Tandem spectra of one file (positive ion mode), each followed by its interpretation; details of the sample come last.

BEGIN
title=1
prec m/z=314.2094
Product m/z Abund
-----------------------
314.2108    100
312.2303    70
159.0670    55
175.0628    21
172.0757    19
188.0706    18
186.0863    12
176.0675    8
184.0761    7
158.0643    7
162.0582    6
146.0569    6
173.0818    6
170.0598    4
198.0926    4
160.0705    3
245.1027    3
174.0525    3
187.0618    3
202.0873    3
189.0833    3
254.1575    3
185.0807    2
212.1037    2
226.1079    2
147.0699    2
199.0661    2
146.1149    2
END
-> C20H28NO2+; most likely C20H27NO2 as [M+H]+. No structure assigned. Likely class: Quinolines and derivatives. It comes off at 4.9 min.
Chance of each structure for C20H27NO2 [M+H]+: 1-hydroxy-2-[(Z)-undec-4-enyl]quinolin-4-one, CCCCCCC=CCCCc1cc(=O)c2ccccc2n1O, p=0.30; none of these, p=0.70
Annotated peaks: 170.0598: C11H8NO+; 172.0757: C11H10NO+; 184.0761: C12H10NO+; 188.0706: C11H10NO2+; 198.0926: C13H12NO+; 202.0873: C12H12NO2+; 314.2108: C20H28NO2+ precursor

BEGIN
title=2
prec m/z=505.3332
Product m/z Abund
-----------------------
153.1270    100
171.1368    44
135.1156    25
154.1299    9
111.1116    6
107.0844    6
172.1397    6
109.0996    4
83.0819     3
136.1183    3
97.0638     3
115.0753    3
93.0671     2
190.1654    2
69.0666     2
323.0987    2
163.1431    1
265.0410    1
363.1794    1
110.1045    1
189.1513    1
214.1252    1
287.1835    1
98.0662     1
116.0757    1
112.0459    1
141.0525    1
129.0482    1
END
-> [M+H]+ of C26H48O9; probably Rha-C10-C10, CCCCCCCC(CC(=O)O)OC(=O)CC(CCCCCCC)OC1OC(C)C(O)C(O)C1O or a near isomer. Likely class: Fatty Acyls. It comes off at 5.2 min.
Chance of each structure for C26H48O9 [M+H]+: Rha-C10-C10, CCCCCCCC(CC(=O)O)OC(=O)CC(CCCCCCC)OC1OC(C)C(O)C(O)C1O, p=0.78; none of these, p=0.22
Annotated peaks: 107.0844: C8H11+; 109.0996: C8H13+; 135.1156: C10H15+; 153.1270: C10H17O+; 171.1368: C10H19O2+

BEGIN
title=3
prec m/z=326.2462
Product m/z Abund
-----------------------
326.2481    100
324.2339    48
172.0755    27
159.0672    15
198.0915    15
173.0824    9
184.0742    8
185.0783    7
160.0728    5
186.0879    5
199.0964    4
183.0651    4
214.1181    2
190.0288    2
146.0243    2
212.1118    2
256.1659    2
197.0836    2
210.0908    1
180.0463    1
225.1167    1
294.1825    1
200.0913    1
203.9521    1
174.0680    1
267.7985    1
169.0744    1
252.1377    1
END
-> C22H32NO+; most likely C22H31NO as [M+H]+. No structure assigned. Likely class: Quinolines and derivatives. It comes off at 5.1 min.
Chance of each structure for C22H31NO [M+H]+: 2-[(E)-tridec-4-enyl]-1H-quinolin-4-one, CCCCCCCCC=CCCCc1cc(=O)c2ccccc2[nH]1, p=0.30; 3-[(E)-dodec-1-enyl]-2-methyl-1H-quinolin-4-one, CCCCCCCCCCC=Cc1c(C)[nH]c2ccccc2c1=O, p=0.08; none of these, p=0.62
Annotated peaks: 172.0755: C11H10NO+; 184.0742: C12H10NO+; 198.0915: C13H12NO+; 326.2481: C22H32NO+ precursor

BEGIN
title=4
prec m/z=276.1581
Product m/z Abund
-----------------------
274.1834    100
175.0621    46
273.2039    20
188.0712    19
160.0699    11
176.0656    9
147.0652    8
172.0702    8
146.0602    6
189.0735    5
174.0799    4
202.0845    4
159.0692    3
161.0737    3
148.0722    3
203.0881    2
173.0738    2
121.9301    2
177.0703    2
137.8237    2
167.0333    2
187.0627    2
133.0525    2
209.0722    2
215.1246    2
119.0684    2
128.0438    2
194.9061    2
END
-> C16H22NO3+; most likely C16H21NO3 as [M+H]+. No structure assigned. Much of the strong signal is not assigned to this ion. It comes off at 4.4 min.

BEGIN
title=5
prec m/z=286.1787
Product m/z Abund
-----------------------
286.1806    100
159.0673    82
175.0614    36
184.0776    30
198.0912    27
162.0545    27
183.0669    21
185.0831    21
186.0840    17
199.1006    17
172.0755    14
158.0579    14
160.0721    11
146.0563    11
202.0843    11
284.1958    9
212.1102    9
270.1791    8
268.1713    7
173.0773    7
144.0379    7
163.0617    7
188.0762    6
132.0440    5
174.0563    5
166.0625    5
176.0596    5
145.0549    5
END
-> Tentatively 1-hydroxy-2-(non-1-en-1-yl)quinolin-4-one, CCCCCCCC=Cc1cc(=O)c2ccccc2n1O (C18H23NO2, [M+H]+). Likely class: Quinolines and derivatives. It comes off at 4.0 min.
Chance of each structure for C18H23NO2 [M+H]+: 1-hydroxy-2-(non-1-en-1-yl)quinolin-4-one, CCCCCCCC=Cc1cc(=O)c2ccccc2n1O, p=0.54; CCCCCC=CCc1c(C)c(O)c2ccccc2[n+]1[O-], p=0.13; none of these, p=0.33
Annotated peaks: 132.0440: C8H6NO+; 162.0545: C9H8NO2+; 172.0755: C11H10NO+; 174.0563: C10H8NO2+; 184.0776: C12H10NO+; 198.0912: C13H12NO+ (loss of C5H12O); 202.0843: C12H12NO2+ (loss of C6H12); 268.1713: C18H22NO+ (loss of H2O); 286.1806: C18H24NO2+ precursor

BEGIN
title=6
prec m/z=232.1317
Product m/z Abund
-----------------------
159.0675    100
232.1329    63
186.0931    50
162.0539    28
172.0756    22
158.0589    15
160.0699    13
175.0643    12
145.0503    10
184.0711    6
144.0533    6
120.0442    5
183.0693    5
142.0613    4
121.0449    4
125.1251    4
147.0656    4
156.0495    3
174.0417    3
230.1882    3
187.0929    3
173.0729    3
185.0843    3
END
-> Tentatively 1-hydroxy-2-pentylquinolin-4-one, CCCCCc1cc(=O)c2ccccc2n1O (C14H17NO2, [M+H]+). Likely class: Quinolines and derivatives. It comes off at 3.3 min.
Chance of each structure for C14H17NO2 [M+H]+: 1-hydroxy-2-pentylquinolin-4-one, CCCCCc1cc(=O)c2ccccc2n1O, p=0.56; none of these, p=0.44
Annotated peaks: 120.0442: C7H6NO+; 158.0589: C10H8NO+ (loss of C4H10O); 162.0539: C9H8NO2+ (loss of C5H10); 172.0756: C11H10NO+ (loss of C3H8O); 186.0931: C12H12NO+ (loss of C2H6O); 232.1329: C14H18NO2+ precursor

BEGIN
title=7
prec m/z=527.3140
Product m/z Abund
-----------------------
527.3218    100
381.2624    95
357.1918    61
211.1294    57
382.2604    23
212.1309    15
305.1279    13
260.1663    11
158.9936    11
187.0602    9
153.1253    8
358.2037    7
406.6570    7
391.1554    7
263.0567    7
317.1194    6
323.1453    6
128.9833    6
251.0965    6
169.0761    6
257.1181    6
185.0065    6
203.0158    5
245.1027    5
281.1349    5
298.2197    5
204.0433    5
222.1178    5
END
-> Tentatively Rha-C10-C10, CCCCCCCC(CC(=O)O)OC(=O)CC(CCCCCCC)OC1OC(C)C(O)C(O)C1O or a related isomer (C26H48O9, [M+Na]+). It comes off at 5.0 min.
Chance of each structure for C26H48O9 [M+Na]+: Rha-C10-C10, CCCCCCCC(CC(=O)O)OC(=O)CC(CCCCCCC)OC1OC(C)C(O)C(O)C1O, p=0.52; none of these, p=0.48
Annotated peaks: 128.9833: C4HO5+; 153.1253: C8H18NaO+; 158.9936: C5H3O6+; 187.0602: C8H11O5+; 203.0158: C5H8NaO7+; 211.1294: C10H20NaO3+; 245.1027: C11H17O6+; 257.1181: C16H17O3+; 323.1453: C15H24NaO6+; 527.3218: C26H48NaO9+ precursor

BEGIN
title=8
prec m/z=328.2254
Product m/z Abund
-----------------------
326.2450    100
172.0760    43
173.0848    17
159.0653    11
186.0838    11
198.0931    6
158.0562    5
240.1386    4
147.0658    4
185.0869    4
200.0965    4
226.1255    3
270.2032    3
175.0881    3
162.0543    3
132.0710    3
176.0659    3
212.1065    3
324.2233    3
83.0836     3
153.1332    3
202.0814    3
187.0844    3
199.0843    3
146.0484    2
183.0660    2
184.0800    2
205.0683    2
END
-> Ion formula probably C21H30NO2+. This scan alone may not settle the call. Much of the strong signal is not assigned to this ion. It comes off at 5.0 min.

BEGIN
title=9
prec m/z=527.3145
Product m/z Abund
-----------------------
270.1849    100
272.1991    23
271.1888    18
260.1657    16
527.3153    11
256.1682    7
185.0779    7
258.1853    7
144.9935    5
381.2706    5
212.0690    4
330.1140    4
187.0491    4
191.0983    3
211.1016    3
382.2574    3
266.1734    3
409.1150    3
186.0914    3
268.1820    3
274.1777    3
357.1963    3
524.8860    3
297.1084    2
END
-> Tentatively Rha-C10-C10, CCCCCCCC(CC(=O)O)OC(=O)CC(CCCCCCC)OC1OC(C)C(O)C(O)C1O or a related isomer (C26H48O9, [M+Na]+). It comes off at 4.1 min.
Chance of each structure for C26H48O9 [M+Na]+: Rha-C10-C10, CCCCCCCC(CC(=O)O)OC(=O)CC(CCCCCCC)OC1OC(C)C(O)C(O)C1O, p=0.56; none of these, p=0.44
Annotated peaks: 185.0779: C7H14NaO4+; 527.3153: C26H48NaO9+ precursor

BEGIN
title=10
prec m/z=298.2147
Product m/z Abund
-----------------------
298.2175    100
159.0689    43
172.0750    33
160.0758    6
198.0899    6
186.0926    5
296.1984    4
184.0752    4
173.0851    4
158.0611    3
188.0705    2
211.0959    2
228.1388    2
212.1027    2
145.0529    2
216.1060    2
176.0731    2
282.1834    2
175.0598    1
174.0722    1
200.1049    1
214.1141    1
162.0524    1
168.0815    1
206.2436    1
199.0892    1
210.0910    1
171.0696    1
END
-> Tentatively CCCCCCCCC=CCc1cc(=O)c2ccccc2[nH]1 or a related isomer (C20H27NO, [M+H]+). Likely class: Quinolines and derivatives. It comes off at 4.4 min.
Chance of each structure for C20H27NO [M+H]+: CCCCCCCCC=CCc1cc(=O)c2ccccc2[nH]1, p=0.51; 2-[(E)-dec-1-enyl]-1-methylquinolin-4-one, CCCCCCCCC=Cc1cc(=O)c2ccccc2n1C, p=0.06; 2-octyl-1-prop-1-enylquinolin-4-one, CC=Cn1c(CCCCCCCC)cc(=O)c2ccccc21, p=0.04; none of these, p=0.39
Annotated peaks: 158.0611: C10H8NO+; 160.0758: C10H10NO+; 172.0750: C11H10NO+; 184.0752: C12H10NO+; 186.0926: C12H12NO+; 198.0899: C13H12NO+; 228.1388: C15H18NO+ (loss of C5H10); 298.2175: C20H28NO+ precursor

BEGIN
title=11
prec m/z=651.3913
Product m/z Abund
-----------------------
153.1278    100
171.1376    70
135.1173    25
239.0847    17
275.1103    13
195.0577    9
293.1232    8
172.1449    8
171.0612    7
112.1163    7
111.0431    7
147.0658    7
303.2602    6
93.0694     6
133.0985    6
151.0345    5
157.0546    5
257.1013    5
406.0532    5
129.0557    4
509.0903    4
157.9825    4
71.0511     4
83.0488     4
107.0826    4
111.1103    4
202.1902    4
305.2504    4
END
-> Tentatively Rha-Rha-C10-C10, CCCCCCCC(CC(=O)O)OC(=O)CC(CCCCCCC)OC1OC(C)C(O)C(O)C1OC1OC(C)C(O)C(O)C1O or a related isomer (C32H58O13, [M+H]+). Likely class: Fatty Acyls. It comes off at 5.3 min.
Chance of each structure for C32H58O13 [M+H]+: Rha-Rha-C10-C10, CCCCCCCC(CC(=O)O)OC(=O)CC(CCCCCCC)OC1OC(C)C(O)C(O)C1OC1OC(C)C(O)C(O)C1O, p=0.58; CCCCCCCC(CC(=O)O)OC(=O)CC(CCCCCCC)OC1OC(C)C(O)C(OC2OC(C)C(O)C(O)C2O)C1O, p=0.12; none of these, p=0.30
Annotated peaks: 93.0694: C7H9+; 111.0431: C6H7O2+; 129.0557: C6H9O3+; 135.1173: C10H15+; 147.0658: C6H11O4+; 153.1278: C10H17O+; 171.1376: C10H19O2+; 239.0847: C19H11+; 257.1013: C12H17O6+; 275.1103: C12H19O7+; 293.1232: C12H21O8+

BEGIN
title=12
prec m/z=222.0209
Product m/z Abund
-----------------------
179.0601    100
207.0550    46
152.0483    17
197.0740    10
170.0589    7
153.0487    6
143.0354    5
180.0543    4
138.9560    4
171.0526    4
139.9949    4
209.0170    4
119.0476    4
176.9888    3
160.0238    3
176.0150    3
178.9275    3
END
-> Likely metal adduct ion. This scan alone may not settle the call. It comes off at 3.3 min.

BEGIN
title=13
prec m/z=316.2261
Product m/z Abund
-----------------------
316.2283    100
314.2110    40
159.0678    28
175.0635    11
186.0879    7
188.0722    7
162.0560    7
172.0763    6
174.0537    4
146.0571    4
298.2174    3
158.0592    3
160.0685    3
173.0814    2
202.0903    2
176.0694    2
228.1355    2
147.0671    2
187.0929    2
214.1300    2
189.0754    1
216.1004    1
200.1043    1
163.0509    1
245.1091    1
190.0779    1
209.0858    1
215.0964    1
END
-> C20H30NO2+; most likely C20H29NO2 as [M+H]+. No structure assigned. Likely class: Quinolines and derivatives. It comes off at 5.0 min.
Chance of each structure for C20H29NO2 [M+H]+: 1-hydroxy-2-undecylquinolin-4-one, CCCCCCCCCCCc1cc(=O)c2ccccc2n1O, p=0.50; 3-hydroxy-2-undecyl-1H-quinolin-4-one, CCCCCCCCCCCc1[nH]c2ccccc2c(=O)c1O, p=0.07; 2-decyl-1-hydroxy-3-methylquinolin-4-one, CCCCCCCCCCc1c(C)c(=O)c2ccccc2n1O, p=0.04; none of these, p=0.39
Annotated peaks: 158.0592: C10H8NO+; 162.0560: C9H8NO2+; 172.0763: C11H10NO+; 174.0537: C10H8NO2+; 188.0722: C11H10NO2+; 228.1355: C15H18NO+ (loss of C5H12O); 298.2174: C20H28NO+ (loss of H2O); 316.2283: C20H30NO2+ precursor

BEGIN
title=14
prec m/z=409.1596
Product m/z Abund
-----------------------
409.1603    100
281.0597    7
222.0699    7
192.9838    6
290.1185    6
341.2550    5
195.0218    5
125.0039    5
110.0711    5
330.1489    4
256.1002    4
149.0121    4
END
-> Composition C22H26NaO6+; not identified further. This ion alone may not settle the call. It comes off at 4.0 min.

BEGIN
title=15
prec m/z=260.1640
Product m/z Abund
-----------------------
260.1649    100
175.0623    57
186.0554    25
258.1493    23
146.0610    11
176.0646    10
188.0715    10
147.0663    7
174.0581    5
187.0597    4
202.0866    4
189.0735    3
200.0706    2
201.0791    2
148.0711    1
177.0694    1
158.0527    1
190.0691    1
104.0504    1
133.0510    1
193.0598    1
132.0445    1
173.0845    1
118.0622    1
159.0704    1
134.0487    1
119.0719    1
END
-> C16H22NO2+; most likely C16H21NO2 as [M+H]+. No structure assigned. It comes off at 4.3 min.
Chance of each structure for C16H21NO2 [M+H]+: 2-heptyl-3-hydroxy-4(1H)-Quinolone, CCCCCCCc1nc2ccccc2c(O)c1O, p=0.25; none of these, p=0.75
Annotated peaks: 146.0610: C9H8NO+; 188.0715: C11H10NO2+ (loss of C5H12); 202.0866: C12H12NO2+ (loss of C4H10); 260.1649: C16H22NO2+ precursor

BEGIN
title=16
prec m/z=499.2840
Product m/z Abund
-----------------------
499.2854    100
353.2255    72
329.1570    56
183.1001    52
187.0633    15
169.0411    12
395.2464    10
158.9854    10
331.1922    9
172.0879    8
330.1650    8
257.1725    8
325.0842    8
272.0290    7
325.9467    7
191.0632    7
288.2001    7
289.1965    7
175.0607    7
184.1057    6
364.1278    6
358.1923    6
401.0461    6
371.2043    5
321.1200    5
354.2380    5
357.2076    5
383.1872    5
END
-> C24H44NaO9+; most likely C24H44O9 as [M+Na]+. No structure assigned. This scan alone may not settle the call. It comes off at 4.8 min.
Chance of each structure for C24H44O9 [M+Na]+: CCCCCCCC(CC(=O)O)OC(=O)CC(CCCCC)OC1OC(C)C(O)C(O)C1O, p=0.22; none of these, p=0.78
Annotated peaks: 175.0607: C7H11O5+; 321.1200: C13H21O9+; 395.2464: C22H35O6+; 499.2854: C24H44NaO9+ precursor

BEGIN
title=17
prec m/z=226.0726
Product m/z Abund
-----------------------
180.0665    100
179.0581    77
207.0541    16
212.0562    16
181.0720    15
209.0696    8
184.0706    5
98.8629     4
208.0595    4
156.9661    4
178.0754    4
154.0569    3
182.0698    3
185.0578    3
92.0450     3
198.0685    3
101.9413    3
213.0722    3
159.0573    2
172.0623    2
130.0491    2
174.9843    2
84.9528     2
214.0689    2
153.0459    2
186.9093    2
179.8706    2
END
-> Reads as calcium adduct ion (CaC6H18O6+). This scan alone may not settle the call. It comes off at 3.6 min.

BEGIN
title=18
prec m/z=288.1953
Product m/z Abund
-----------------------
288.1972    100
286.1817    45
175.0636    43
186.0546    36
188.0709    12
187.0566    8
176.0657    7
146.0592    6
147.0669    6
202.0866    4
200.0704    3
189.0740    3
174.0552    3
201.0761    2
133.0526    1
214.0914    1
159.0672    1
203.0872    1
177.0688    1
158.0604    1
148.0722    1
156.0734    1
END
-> Composition C18H26NO2+; not identified further. It comes off at 4.8 min.

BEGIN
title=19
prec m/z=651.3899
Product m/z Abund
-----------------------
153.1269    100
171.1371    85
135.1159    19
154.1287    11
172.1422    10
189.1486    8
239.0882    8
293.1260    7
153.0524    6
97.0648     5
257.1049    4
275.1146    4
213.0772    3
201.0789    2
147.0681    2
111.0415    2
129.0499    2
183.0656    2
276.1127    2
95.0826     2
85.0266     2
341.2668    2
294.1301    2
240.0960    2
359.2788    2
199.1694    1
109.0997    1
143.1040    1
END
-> Tentatively Rha-Rha-C10-C10, CCCCCCCC(CC(=O)O)OC(=O)CC(CCCCCCC)OC1OC(C)C(O)C(O)C1OC1OC(C)C(O)C(O)C1O or a related isomer (C32H58O13, [M+H]+). Likely class: Fatty Acyls. It comes off at 4.9 min.
Chance of each structure for C32H58O13 [M+H]+: Rha-Rha-C10-C10, CCCCCCCC(CC(=O)O)OC(=O)CC(CCCCCCC)OC1OC(C)C(O)C(O)C1OC1OC(C)C(O)C(O)C1O, p=0.62; CCCCCCCC(CC(=O)O)OC(=O)CC(CCCCCCC)OC1OC(C)C(O)C(OC2OC(C)C(O)C(O)C2O)C1O, p=0.12; none of these, p=0.26
Annotated peaks: 97.0648: C6H9O+; 135.1159: C10H15+; 153.1269: C10H17O+; 171.1371: C10H19O2+; 189.1486: C10H21O3+; 239.0882: C19H11+; 257.1049: C12H17O6+; 275.1146: C12H19O7+; 293.1260: C12H21O8+

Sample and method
Sample origin: Pseudomonas aeruginosa
Mass spectrometer: microTOF LC
Preparation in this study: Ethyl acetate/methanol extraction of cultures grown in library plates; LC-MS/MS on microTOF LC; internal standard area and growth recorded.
Strain: PA14
Genotype: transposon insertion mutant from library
Extract: ethyl acetate/methanol
Dataset: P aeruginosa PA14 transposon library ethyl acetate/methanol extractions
